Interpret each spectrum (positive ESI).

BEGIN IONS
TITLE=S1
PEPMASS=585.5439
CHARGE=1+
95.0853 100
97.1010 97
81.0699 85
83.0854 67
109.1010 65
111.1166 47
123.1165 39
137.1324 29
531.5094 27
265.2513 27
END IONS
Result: Peaks explained: 97.1010 C7H13+, 95.0853 C7H11+. Best ion formula, uncertain: C36H73O5+. Observed at 457 s.

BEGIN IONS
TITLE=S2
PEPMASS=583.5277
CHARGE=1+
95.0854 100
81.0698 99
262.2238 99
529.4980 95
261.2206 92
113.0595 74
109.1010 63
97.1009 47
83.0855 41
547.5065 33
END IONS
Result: Neutral losses: 2 H2O to 547.5065, 3 H2O to 529.4980. Peaks explained: 529.4980 C36H65O2+, 95.0854 C7H11+, 81.0698 C6H9+. C36H71O5+; most likely C36H70O5 as [M+H]+. No structure assigned. Observed at 447 s.

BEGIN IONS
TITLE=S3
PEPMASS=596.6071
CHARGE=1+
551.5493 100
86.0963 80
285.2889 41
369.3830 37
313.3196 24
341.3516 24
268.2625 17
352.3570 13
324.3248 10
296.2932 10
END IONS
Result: Neutral losses: C2H7N to 551.5493. Small ions: 86.0963 C5H12N+. Often a marker: 86.0963 (leucine or isoleucine immonium); isomers are possible. Ranked ion formulas (unconfirmed): C37H78N3O2+ 0.51. Top candidate: [M+H]+ of C37H77N3O2. Observed at 509 s.

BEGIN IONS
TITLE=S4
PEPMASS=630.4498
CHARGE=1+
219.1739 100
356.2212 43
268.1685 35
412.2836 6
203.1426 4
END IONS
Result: Main product ions: 412.2836 C26H38NO3+, 356.2212 C22H30NO3+, 268.1685 C18H22NO+, 219.1739 C15H23O+, 203.1426 C14H19O+. C41H60NO4+; most likely C41H59NO4 as [M+H]+. No structure assigned. Class: Benzene and substituted derivatives. Observed at 460 s.

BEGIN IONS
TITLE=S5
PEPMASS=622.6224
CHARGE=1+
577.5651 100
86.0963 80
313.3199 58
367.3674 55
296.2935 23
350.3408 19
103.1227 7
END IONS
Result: Neutral losses: C2H7N to 577.5651. Ranked ion formulas (unconfirmed): C39H80N3O2+ 0.56. Top candidate: [M+H]+ of C39H79N3O2. Under C39H80N3O2+: fragments: 577.5651 C37H73N2O2+, 86.0963 C5H12N+. Observed at 510 s.

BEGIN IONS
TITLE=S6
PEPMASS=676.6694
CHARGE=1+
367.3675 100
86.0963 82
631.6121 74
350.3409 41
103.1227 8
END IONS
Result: Neutral losses: C2H7N to 631.6121. Small ions: 103.1227 C5H15N2+, 86.0963 C5H12N+. Often a marker: 86.0963 (leucine or isoleucine immonium); isomers are possible. Ranked ion formulas (unconfirmed): C43H86N3O2+ 0.40. Observed at 558 s.

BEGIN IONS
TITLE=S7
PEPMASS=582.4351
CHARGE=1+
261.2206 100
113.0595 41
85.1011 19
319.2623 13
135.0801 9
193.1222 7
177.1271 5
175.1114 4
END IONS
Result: Assigned ions: 261.2206 C18H29O+, 113.0595 C6H9O2+, 85.1011 C6H13+. Best ion formula, uncertain: C33H60NO7+. Observed at 446 s.

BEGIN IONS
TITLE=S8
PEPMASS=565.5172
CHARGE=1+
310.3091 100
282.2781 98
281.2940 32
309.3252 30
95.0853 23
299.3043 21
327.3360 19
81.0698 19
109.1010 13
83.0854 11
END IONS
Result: Best ion formula, uncertain: C36H69O4+. A better scan would help confirm this. Some main peaks are unassigned, so the spectrum may be mixed. Observed at 481 s.

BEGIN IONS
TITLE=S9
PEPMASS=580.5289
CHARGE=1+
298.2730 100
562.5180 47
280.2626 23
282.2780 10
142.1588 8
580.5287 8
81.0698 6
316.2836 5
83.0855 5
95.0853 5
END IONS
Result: Neutral losses: H2O to 562.5180. Fragment formulas: 562.5180 C36H68NO3+, 298.2730 C18H36NO2+. Likely the lipid Cer 36:2;O3 (C36H69NO4, [M+H]+). Observed at 454 s.

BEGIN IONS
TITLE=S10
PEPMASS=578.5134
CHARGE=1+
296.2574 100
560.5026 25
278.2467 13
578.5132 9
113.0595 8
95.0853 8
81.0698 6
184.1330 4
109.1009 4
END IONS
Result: Neutral losses: H2O to 560.5026. Best ion formula, uncertain: C36H68NO4+. A better scan would help confirm this. Observed at 447 s.

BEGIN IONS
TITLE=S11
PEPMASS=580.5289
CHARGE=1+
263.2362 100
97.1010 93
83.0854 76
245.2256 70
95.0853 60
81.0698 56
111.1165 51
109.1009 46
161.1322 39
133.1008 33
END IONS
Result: Main product ions: 263.2362 C18H31O+, 245.2256 C18H29+, 97.1010 C7H13+, 95.0853 C7H11+, 83.0854 C6H11+, 81.0698 C6H9+. C36H70NO4+; most likely C36H66O4 as [M+NH4]+. No structure assigned. Class: Fatty Acyls. Observed at 525 s.
Candidates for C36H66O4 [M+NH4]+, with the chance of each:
  8% Ricinoleic acid-C18:1, CCCCCCCCC=CCCCCCCCC(=O)OC(CC=CCCCCCCCC(=O)O)CCCCCC
  4% FAHFA 36:2, CCCCCCCCC=CCCCCCCCC(=O)OC(C=CCCCCCCCC)CCCCCCC(=O)O
  88% none of these

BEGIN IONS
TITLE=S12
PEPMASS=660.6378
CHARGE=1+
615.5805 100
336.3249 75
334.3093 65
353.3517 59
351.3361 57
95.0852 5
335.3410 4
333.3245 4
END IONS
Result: Neutral losses: C2H7N to 615.5805. Fragment formulas: 615.5805 C40H75N2O2+, 353.3517 C22H45N2O+, 351.3361 C22H43N2O+, 336.3249 C22H42NO+, 334.3093 C22H40NO+, 95.0852 C7H11+. Best ion formula, uncertain: C42H82N3O2+. Observed at 510 s.

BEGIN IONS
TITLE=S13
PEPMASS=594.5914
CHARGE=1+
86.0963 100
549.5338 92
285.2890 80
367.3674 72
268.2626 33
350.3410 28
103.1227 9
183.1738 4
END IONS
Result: Neutral losses: C2H7N to 549.5338. Small ions: 103.1227 C5H15N2+, 86.0963 C5H12N+. Often a marker: 86.0963 (leucine or isoleucine immonium); isomers are possible. Ranked ion formulas (unconfirmed): C37H76N3O2+ 0.58. Observed at 477 s.

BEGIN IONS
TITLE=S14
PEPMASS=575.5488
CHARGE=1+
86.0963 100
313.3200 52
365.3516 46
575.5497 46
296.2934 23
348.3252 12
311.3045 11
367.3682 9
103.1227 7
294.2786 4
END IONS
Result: Fragments: 365.3516 C23H45N2O+, 313.3200 C19H41N2O+, 296.2934 C19H38NO+, 86.0963 C5H12N+. C37H71N2O2+; most likely C37H70N2O2 as [M+H]+. No structure assigned. Observed at 482 s.
Candidates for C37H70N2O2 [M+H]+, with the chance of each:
  20% CCCCCC=CCC=CCCCCCCCC(=O)NCCCCCNC(=O)CCCCCCCCCCCCC (in silico)
  80% none of these

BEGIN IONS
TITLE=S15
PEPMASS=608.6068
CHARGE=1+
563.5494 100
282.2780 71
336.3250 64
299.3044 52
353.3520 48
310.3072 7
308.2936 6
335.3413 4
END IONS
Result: Neutral losses: C2H7N to 563.5494. Ranked ion formulas (unconfirmed): C38H78N3O2+ 0.54. Under C38H78N3O2+: assigned ions: 563.5494 C36H71N2O2+, 336.3250 C22H42NO+, 299.3044 C18H39N2O+, 282.2780 C18H36NO+. Observed at 504 s.

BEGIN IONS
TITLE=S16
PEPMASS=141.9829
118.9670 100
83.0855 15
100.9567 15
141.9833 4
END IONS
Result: Reads as inorganic or metal-containing ion. Observed at 500 s.

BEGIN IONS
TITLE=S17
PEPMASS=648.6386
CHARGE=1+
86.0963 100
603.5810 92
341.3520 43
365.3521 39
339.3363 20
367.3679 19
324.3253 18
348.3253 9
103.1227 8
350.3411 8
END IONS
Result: Neutral losses: C2H7N to 603.5810. Small ions: 103.1227 C5H15N2+, 86.0963 C5H12N+. Often a marker: 86.0963 (leucine or isoleucine immonium); isomers are possible. Ranked ion formulas (unconfirmed): C41H82N3O2+ 0.26. Observed at 515 s.

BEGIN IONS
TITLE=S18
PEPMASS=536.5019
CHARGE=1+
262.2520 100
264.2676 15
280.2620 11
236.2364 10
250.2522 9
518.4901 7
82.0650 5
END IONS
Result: Assigned ions: 280.2620 C18H34NO+, 264.2676 C18H34N+, 262.2520 C18H32N+. A weak lead: Cer 34:2;O2, C34H65NO3, [M+H]+. Observed at 483 s.

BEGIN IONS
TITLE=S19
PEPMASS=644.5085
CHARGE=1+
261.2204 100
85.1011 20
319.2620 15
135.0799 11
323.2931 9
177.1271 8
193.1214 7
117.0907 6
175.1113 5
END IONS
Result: Ranked ion formulas (unconfirmed): C36H70NO8+ 0.62. Under C36H70NO8+: assigned ions: 319.2620 C21H35O2+, 261.2204 C18H29O+, 85.1011 C6H13+. Observed at 435 s.

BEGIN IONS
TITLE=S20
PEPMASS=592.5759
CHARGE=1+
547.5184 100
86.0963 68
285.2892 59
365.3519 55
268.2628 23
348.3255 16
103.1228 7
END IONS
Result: Neutral losses: C2H7N to 547.5184. Ranked ion formulas (unconfirmed): C37H74N3O2+ 0.61. Under C37H74N3O2+: fragments: 547.5184 C35H67N2O2+, 365.3519 C23H45N2O+, 348.3255 C23H42NO+, 285.2892 C17H37N2O+, 268.2628 C17H34NO+, 86.0963 C5H12N+. Observed at 458 s.

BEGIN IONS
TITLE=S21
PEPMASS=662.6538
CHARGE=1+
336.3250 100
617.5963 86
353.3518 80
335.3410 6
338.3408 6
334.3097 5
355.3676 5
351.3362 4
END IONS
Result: Neutral losses: C2H7N to 617.5963. Assigned ions: 617.5963 C40H77N2O2+, 353.3518 C22H45N2O+, 336.3250 C22H42NO+, 335.3410 C22H43N2+. Best ion formula, uncertain: C42H84N3O2+. Observed at 554 s.

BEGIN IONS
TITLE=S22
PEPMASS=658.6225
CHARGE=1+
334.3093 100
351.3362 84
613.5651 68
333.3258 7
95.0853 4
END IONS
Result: Neutral losses: C2H7N to 613.5651. Fragment formulas: 351.3362 C22H43N2O+, 334.3093 C22H40NO+. Best ion formula, uncertain: C42H80N3O2+. Observed at 484 s.

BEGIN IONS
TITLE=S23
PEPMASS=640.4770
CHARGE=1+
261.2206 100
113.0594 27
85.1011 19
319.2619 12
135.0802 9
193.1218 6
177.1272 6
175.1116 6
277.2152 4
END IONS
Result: Ranked ion formulas (unconfirmed): C36H66NO8+ 0.78. Under C36H66NO8+: fragment formulas: 261.2206 C18H29O+, 113.0594 C6H9O2+. Observed at 451 s.

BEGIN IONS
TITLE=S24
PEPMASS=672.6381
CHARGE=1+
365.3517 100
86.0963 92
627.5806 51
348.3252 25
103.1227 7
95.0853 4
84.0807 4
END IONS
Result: Neutral losses: C2H7N to 627.5806. Fragments: 365.3517 C23H45N2O+, 86.0963 C5H12N+. Best ion formula, uncertain: C43H82N3O2+. Observed at 489 s.

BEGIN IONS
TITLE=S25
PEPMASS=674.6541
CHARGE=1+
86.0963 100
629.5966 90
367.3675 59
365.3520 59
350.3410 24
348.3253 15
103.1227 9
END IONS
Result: Neutral losses: C2H7N to 629.5966. Fragment formulas: 629.5966 C41H77N2O2+, 367.3675 C23H47N2O+, 86.0963 C5H12N+. Best ion formula, uncertain: C43H84N3O2+. Observed at 517 s.

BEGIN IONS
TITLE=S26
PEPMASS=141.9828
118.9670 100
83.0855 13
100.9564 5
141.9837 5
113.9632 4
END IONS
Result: Reads as inorganic or metal-containing ion. Observed at 543 s.

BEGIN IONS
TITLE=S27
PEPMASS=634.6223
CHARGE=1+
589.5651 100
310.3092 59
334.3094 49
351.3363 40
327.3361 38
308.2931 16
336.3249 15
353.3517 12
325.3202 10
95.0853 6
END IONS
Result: Neutral losses: C2H7N to 589.5651. Small ions: 95.0853 C7H11+. Ranked ion formulas (unconfirmed): C40H80N3O2+ 0.11. Observed at 508 s.

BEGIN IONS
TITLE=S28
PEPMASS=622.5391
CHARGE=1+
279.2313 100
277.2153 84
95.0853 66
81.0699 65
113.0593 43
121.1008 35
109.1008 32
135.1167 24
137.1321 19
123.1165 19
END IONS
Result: Best ion formula, uncertain: C38H72NO5+. Observed at 455 s.

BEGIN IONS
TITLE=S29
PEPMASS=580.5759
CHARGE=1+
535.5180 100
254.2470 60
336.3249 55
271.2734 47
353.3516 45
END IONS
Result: Neutral losses: C2H7N to 535.5180. Main product ions: 535.5180 C34H67N2O2+, 336.3249 C22H42NO+, 271.2734 C16H35N2O+, 254.2470 C16H32NO+. Best ion formula, uncertain: C36H74N3O2+. Observed at 472 s.

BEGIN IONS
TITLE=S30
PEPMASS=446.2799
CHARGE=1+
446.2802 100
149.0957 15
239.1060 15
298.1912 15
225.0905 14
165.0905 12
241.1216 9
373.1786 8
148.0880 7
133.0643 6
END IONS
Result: Best ion formula, uncertain: C27H41ClNO2+. Class: Benzene and substituted derivatives. A better scan would help confirm this. Observed at 436 s.
Candidates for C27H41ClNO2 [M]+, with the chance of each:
  15% Strepthonium A, CC(C)(C)CC(C)(C)c1ccc(OCCOCC[N+](C)(C)Cc2ccccc2)c(Cl)c1
  85% none of these

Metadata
Species: Homo sapiens
Mass spectrometer: Q Exactive
Sample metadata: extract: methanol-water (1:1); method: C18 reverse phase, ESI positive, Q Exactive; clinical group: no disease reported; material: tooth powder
Project: phase2 1000 teeth
Keywords: Teeth, Stains
